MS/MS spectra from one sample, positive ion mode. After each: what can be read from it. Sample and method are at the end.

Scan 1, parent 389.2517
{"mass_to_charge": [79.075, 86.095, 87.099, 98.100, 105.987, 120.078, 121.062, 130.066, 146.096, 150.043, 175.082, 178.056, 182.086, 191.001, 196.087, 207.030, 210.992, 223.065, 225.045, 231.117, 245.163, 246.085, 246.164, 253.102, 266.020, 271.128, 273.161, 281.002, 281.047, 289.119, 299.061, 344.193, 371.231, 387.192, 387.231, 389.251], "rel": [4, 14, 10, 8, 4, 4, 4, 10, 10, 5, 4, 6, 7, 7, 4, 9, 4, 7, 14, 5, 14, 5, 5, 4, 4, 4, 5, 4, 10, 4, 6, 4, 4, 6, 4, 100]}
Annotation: Mass differences fit C2H7N to 344.193. Fragments with one fitting formula: 146.096 C10H12N+, 130.066 C9H8N+. Commonly read as 130.066 (indole methylene), though other structures fit. Eluted at 3.0 min.

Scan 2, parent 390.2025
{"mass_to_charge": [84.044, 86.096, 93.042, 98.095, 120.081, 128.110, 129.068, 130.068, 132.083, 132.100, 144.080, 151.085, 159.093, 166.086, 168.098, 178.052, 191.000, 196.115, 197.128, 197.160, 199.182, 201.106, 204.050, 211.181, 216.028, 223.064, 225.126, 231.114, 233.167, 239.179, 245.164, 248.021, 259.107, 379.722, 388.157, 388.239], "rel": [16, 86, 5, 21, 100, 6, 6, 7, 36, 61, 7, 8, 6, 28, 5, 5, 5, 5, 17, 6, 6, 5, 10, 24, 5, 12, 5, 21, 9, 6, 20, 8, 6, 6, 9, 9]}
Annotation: Ion C20H28N3O5+, likely [M+H]+ of C20H27N3O5; structure open. Eluted at 2.9 min.
Peaks: 259.107: C14H15N2O3+; 245.164: C15H21N2O+; 239.179: C18H23+; 231.114: C13H15N2O2+; 211.181: C12H23N2O+; 197.128: C10H17N2O2+; 168.098: C4H14N3O4+; 166.086: C9H12NO2+; 159.093: C10H11N2+; 144.080: C10H10N+; 120.081: C8H10N+; 86.096: C5H12N+; 84.044: C4H6NO+

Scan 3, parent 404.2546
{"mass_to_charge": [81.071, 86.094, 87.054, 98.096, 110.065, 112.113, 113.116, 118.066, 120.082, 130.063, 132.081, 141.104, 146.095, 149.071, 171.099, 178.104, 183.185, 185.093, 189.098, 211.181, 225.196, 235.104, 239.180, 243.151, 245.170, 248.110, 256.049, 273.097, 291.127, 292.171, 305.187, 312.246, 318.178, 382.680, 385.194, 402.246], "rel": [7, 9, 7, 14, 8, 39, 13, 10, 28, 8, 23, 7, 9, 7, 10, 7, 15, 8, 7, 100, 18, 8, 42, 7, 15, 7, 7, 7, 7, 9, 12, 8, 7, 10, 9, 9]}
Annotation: Best ion formula, uncertain: C22H34N3O4+. Eluted at 3.0 min.
Peaks: 305.187: C17H25N2O3+; 292.171: C20H22NO+; 243.151: C15H19N2O+; 239.180: C18H23+; 225.196: C13H25N2O+; 211.181: C12H23N2O+; 185.093: C8H13N2O3+; 183.185: C11H23N2+; 149.071: C8H9N2O+; 132.081: C9H10N+; 118.066: C8H8N+; 112.113: C7H14N+; 98.096: C6H12N+; 81.071: C6H9+
Candidates for C22H33N3O4 [M+H]+, with the chance of each: 0.38 CC(C)C(N)C(=O)NCC1CCC(C(=O)NC(Cc2ccccc2)C(=O)O)CC1; 0.62 something else

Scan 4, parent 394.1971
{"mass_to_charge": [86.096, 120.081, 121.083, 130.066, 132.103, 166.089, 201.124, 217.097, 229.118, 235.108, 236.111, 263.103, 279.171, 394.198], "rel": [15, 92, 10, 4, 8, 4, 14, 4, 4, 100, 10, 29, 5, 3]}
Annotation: Ion C19H28N3O6+, likely [M+H]+ of C19H27N3O6; structure open. Eluted at 2.7 min.
Peaks: 394.198: C19H28N3O6+ (precursor); 279.171: C15H23N2O3+; 263.103: C13H15N2O4+; 235.108: C12H15N2O3+; 201.124: C9H17N2O3+; 132.103: C6H14NO2+; 120.081: C8H10N+; 86.096: C5H12N+
Candidates for C19H27N3O6 [M+H]+, with the chance of each: 0.11 Asp-Phe-Leu, CC(C)CC(NC(=O)C(Cc1ccccc1)NC(=O)C(N)CC(=O)O)C(=O)O; 0.08 Asp-Phe-Ile, CCC(C)C(NC(=O)C(Cc1ccccc1)NC(=O)C(N)CC(=O)O)C(=O)O; 0.81 something else

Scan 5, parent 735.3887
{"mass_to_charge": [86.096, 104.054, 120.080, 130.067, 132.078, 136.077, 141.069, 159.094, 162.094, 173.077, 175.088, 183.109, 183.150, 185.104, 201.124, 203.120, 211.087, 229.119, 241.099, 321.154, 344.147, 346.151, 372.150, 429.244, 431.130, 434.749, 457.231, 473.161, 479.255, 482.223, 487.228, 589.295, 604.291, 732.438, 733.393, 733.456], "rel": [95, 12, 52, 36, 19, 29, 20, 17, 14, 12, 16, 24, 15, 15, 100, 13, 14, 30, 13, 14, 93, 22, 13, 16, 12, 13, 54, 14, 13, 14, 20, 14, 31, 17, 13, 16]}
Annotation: Ion C35H55N6O11+, likely [M+H]+ of C35H54N6O11; structure open. This scan alone may not settle the call. Eluted at 3.0 min.
Peaks: 479.255: C28H35N2O5+; 473.161: C17H25N6O10+; 241.099: C14H13N2O2+; 211.087: C13H11N2O+; 201.124: C9H17N2O3+; 185.104: C7H13N4O2+; 183.150: C10H19N2O+; 183.109: C4H15N4O4+; 175.088: C10H11N2O+; 141.069: C11H9+; 136.077: C8H10NO+; 86.096: C5H12N+

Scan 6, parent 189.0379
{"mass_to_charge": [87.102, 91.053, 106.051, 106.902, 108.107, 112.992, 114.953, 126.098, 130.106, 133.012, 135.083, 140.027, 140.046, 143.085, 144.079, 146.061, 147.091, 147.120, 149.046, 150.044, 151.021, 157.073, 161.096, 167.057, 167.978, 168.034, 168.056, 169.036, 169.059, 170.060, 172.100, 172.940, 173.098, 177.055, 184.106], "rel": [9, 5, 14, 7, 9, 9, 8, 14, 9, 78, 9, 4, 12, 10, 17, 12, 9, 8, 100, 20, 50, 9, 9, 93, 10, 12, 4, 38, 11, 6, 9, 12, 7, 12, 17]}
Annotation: Reads as siloxane background ion. Eluted at 3.1 min.

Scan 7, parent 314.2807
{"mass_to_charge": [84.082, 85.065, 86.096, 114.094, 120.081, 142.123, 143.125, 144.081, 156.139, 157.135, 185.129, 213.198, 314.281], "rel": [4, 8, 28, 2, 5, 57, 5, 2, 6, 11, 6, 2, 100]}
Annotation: Fragments with one fitting formula: 156.139 C9H18NO+, 86.096 C5H12N+, 84.082 C5H10N+. Commonly read as 86.096 (leucine or isoleucine immonium), though other structures fit. Formula candidates: C17H36N3O2+ 0.28. Eluted at 2.6 min.

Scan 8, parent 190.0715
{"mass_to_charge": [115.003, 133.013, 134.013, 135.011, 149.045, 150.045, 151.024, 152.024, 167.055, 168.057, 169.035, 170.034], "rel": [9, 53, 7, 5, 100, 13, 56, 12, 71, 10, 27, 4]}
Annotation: Reads as siloxane background ion. Eluted at 2.7 min.

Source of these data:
Organism: Eggerthella lenta
Mass spectrometer: maXis
Preparation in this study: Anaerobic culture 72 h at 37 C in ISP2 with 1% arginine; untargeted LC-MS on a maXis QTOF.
Strain: W1BHI6
Method: maXis
Time: 72 h
Medium: ISP2 with 1% arginine
Setting: anaerobic, 37 C
Data set: UCSF E lenta cultures of 30 isolates
